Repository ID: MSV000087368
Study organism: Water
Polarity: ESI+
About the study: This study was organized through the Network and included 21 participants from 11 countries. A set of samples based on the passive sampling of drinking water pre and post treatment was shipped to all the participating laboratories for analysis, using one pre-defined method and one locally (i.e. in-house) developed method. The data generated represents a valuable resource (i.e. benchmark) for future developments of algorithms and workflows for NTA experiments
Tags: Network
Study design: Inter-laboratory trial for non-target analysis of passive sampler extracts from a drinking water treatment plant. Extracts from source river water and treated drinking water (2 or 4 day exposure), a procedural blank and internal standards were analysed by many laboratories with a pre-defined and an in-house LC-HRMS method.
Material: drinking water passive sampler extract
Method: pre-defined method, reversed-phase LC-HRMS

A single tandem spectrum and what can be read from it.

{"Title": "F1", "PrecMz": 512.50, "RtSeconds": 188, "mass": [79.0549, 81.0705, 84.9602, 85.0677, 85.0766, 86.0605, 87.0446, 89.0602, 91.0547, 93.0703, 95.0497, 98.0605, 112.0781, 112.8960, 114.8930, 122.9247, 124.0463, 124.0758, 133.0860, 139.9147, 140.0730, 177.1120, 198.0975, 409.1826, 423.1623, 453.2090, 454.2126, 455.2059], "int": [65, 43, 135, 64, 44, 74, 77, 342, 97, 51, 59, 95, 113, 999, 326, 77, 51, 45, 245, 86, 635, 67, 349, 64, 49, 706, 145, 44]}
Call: Formula: undetermined. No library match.
